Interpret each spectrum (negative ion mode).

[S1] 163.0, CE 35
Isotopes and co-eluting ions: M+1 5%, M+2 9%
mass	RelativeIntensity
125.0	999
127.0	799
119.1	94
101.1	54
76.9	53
Ion formula probably C6H3Cl2O-. What was isolated is the M+2 isotope of that ion. RT = 43.2 min

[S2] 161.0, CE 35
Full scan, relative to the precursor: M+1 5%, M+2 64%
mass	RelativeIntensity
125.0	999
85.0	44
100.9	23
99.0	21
Composition C6H3Cl2O-; not identified further. May be an in-source fragment. RT = 42.9 min

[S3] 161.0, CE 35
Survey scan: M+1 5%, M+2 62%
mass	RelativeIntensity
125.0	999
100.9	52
Ion formula probably C6H3Cl2O-. May be an in-source fragment. RT = 43.0 min

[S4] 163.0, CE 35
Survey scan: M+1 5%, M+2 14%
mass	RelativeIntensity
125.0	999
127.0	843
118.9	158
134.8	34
Likely inorganic or metal-containing ion. (p = 0.65). RT = 42.8 min

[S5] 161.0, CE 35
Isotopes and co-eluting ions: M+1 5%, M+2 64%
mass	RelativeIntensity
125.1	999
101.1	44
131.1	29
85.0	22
Ion formula probably C6H3Cl2O-. A better scan would help confirm this. RT = 42.7 min

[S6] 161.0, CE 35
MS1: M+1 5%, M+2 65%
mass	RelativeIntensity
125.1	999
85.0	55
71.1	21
Composition C6H3Cl2O-; not identified further. A better scan would help confirm this. RT = 43.1 min

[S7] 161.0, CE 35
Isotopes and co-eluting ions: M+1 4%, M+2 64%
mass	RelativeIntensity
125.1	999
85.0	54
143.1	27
Ion formula probably C6H3Cl2O-. May be an in-source fragment. RT = 43.1 min

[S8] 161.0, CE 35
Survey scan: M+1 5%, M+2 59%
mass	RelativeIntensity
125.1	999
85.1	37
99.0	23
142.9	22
Composition C6H3Cl2O-; not identified further. May be an in-source fragment. RT = 42.9 min

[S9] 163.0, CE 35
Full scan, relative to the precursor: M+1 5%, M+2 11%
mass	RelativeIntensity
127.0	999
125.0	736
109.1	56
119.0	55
Ion formula probably C6H3Cl2O-. What was isolated is the M+2 isotope of that ion. RT = 42.7 min

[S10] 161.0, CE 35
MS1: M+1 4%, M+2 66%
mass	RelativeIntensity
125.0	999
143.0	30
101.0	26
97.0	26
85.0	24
Ion formula probably C6H3Cl2O-. May be an in-source fragment. RT = 43.2 min

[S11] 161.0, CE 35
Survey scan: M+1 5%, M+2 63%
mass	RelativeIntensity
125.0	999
Composition C6H3Cl2O-; not identified further. May be an in-source fragment. RT = 42.9 min

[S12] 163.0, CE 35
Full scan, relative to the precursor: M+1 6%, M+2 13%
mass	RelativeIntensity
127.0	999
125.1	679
Ion formula probably C6H3Cl2O-. What was isolated is the M+2 isotope of that ion. RT = 42.6 min

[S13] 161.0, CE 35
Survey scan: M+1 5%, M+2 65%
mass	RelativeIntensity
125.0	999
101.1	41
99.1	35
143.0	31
Ion formula probably C6H3Cl2O-. May be an in-source fragment. RT = 42.6 min

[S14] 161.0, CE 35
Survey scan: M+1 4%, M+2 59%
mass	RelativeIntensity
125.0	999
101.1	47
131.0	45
Likely inorganic or metal-containing ion. A better scan would help confirm this. (p = 0.78). RT = 43.2 min

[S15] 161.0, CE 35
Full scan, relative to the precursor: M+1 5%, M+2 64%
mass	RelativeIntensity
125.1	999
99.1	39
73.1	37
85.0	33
Composition C6H3Cl2O-; not identified further. A better scan would help confirm this. RT = 43.2 min

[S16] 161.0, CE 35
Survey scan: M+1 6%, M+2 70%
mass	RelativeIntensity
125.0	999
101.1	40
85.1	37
Ion formula probably C6H3Cl2O-. May be an in-source fragment. RT = 43.0 min

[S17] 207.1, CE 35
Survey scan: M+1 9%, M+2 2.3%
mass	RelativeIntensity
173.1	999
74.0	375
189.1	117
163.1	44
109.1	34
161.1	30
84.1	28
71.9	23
Ion formula probably C10H11N2OS-. May be an in-source fragment. RT = 42.9 min

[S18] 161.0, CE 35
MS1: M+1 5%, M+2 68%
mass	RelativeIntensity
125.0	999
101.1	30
Composition C6H3Cl2O-; not identified further. A better scan would help confirm this. RT = 43.1 min

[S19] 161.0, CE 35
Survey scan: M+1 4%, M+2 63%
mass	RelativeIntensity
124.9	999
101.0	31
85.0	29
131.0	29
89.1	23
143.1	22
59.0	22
Ion formula probably C6H3Cl2O-. A better scan would help confirm this. RT = 42.7 min

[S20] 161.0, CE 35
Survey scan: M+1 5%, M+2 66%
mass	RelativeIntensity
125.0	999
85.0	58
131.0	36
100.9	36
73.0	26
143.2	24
Ion formula probably C6H3Cl2O-. A better scan would help confirm this. RT = 42.8 min

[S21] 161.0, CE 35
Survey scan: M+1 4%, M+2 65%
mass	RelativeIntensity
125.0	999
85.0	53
Ion formula probably C6H3Cl2O-. May be an in-source fragment. RT = 42.7 min

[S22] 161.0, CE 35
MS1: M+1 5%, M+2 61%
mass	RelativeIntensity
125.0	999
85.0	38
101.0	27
Composition C6H3Cl2O-; not identified further. May be an in-source fragment. RT = 43.1 min

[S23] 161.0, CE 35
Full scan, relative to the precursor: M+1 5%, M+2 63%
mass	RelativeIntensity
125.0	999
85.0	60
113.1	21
Ion formula probably C6H3Cl2O-. A better scan would help confirm this. RT = 42.8 min

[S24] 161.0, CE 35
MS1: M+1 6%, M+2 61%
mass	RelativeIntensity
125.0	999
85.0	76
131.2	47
Ion formula probably C6H3Cl2O-. A better scan would help confirm this. RT = 42.8 min

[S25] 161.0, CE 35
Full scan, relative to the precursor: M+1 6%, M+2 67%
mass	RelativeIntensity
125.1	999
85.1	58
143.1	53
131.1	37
Ion formula probably C6H3Cl2O-. May be an in-source fragment. RT = 43.0 min

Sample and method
Listed for the study as a whole: Jatropha curcas, blank sample
Acquired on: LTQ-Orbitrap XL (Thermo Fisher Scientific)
Sample metadata: dev stage: stage 1 (female flower-buds); tissue: fruit; isolate: KDRI2022_SE15_JC0001; organism: Jatropha curcas
Study: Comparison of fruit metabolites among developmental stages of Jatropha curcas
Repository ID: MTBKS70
